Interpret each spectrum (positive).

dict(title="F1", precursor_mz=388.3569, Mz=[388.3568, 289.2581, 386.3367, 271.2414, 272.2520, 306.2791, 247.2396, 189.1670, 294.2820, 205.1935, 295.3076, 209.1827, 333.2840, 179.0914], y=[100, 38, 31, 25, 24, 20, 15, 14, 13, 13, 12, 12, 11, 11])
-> Tentative composition C26H46NO+. A better scan would help confirm this. Observed at 9.3 min.

dict(title="F2", precursor_mz=448.2336, Mz=[167.9931, 169.9904, 245.2252, 263.2299, 369.2061, 168.9989, 350.2147, 124.0141, 267.1430, 233.1586], y=[100, 20, 17, 8, 7, 7, 6, 4, 4, 4], ion=["C7H6NS2+", "", "C18H29+", "", "", "", "C20H32NO2S+ (loss of C5H6S)", "", "", ""])
-> Likely formula C25H37NO2S2 ([M+H]+, ion C25H38NO2S2+). (p = 0.75). Observed at 9.0 min.
Possible structures for C25H37NO2S2 [M+H]+ (probability): CCCCCCC(O)CC=CCCCCCCCC(=O)Sc1nc2ccccc2s1 (in silico) (19%); none of these (81%)

dict(title="F3", precursor_mz=560.3928, Mz=[560.3909, 448.2674, 449.2695, 236.1272, 251.0491, 336.1389, 500.3748, 377.1904, 276.1245, 388.2442, 501.3711, 208.1359, 503.3191, 177.0903], y=[100, 33, 14, 11, 9, 8, 7, 7, 6, 5, 4, 4, 4, 4], ion=["C31H55NNaO6+ (precursor)", "C23H39NNaO6+", "", "C13H18NO3+", "", "", "C31H50NO4+ (loss of H5NaO2)", "", "", "C21H35NNaO4+", "", "", "C27H46NNaO6+•", "C11H13O2+"])
-> Likely formula C31H55NO6 ([M+Na]+, ion C31H55NNaO6+). A better scan would help confirm this. (p = 0.75). Observed at 9.1 min.

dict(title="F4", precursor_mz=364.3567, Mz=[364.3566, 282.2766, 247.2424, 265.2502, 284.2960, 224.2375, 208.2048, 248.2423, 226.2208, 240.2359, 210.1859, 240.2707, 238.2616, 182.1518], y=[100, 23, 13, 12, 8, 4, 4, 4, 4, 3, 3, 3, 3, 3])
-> Tentative composition C24H46NO+. Observed at 9.2 min.

dict(title="F5", precursor_mz=555.4366, Mz=[236.1270, 254.1384, 190.1232, 208.1337, 234.1125, 252.1212, 218.1164, 237.1323, 498.3489, 191.1007, 255.1453, 191.1291, 303.1574, 219.1213], y=[100, 70, 32, 27, 14, 14, 14, 13, 11, 11, 8, 6, 6, 5], ion=["C13H18NO3+", "C13H20NO4+", "C12H16NO+", "C12H18NO2+", "C13H16NO3+", "", "C13H16NO2+", "", "", "", "", "", "C18H23O4+", ""])
-> Likely formula C31H55NO6 ([M+NH4]+, ion C31H59N2O6+). Another ion of the same compound would help confirm this. (p = 0.78). Observed at 9.3 min.

dict(title="F6", precursor_mz=413.2657, Mz=[413.2654, 301.1422, 189.0125, 302.1455, 303.1535, 195.0415, 199.1441, 411.3462, 201.1700, 395.3599, 196.1024, 279.1655, 396.3696, 176.1447], y=[100, 79, 24, 9, 7, 6, 6, 5, 5, 5, 4, 4, 4, 4], ion=["C24H38NaO4+ (precursor)", "C16H22NaO4+", "", "", "", "", "", "", "", "", "", "", "", ""])
-> [M+Na]+ of C24H38O4; a weak lead is Dioctyl Phthalate, CCCCCCCCOC(=O)c1ccccc1C(=O)OCCCCCCCC or something close to it. Likely class: Benzene and substituted derivatives. (p = 0.57). Observed at 9.3 min.
Possible structures for C24H38O4 [M+Na]+ (probability): Dioctyl Phthalate, CCCCCCCCOC(=O)c1ccccc1C(=O)OCCCCCCCC (57%); Diisooctyl phthalate, CC(C)CCCCCOC(=O)c1ccccc1C(=O)OCCCCCC(C)C (9%); none of these (34%)

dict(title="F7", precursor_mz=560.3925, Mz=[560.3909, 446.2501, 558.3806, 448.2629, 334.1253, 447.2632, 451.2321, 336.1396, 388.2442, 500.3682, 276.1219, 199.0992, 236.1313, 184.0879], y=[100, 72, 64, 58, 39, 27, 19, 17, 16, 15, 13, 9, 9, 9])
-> Tentative composition C31H55NNaO6+. A better scan would help confirm this. Observed at 9.2 min.

dict(title="F8", precursor_mz=560.3916, Mz=[560.3922, 448.2661, 500.3706, 388.2452, 236.1279, 501.3748, 449.2700, 389.2464, 254.1396, 305.1715, 216.0992, 190.1221, 208.1334, 218.1188], y=[100, 29, 27, 16, 11, 10, 7, 5, 5, 3, 3, 3, 3, 2], ion=["", "C23H39NNaO6+", "C29H51NNaO4+ (loss of C2H4O2)", "C21H35NNaO4+", "C13H18NO3+", "", "", "", "C13H20NO4+", "C16H26NaO4+", "C11H15NNaO2+", "C12H16NO+", "C12H18NO2+", ""])
-> Likely formula C31H55NO6 ([M+Na]+, ion C31H55NNaO6+). (p = 0.82). Observed at 9.3 min.

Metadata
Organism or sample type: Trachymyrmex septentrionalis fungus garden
Mass spectrometer: maXis
Run details: method: C18 reversed phase, ESI, maXis Q-TOF; material: fungus garden; extract: dichloromethane/methanol
Dataset: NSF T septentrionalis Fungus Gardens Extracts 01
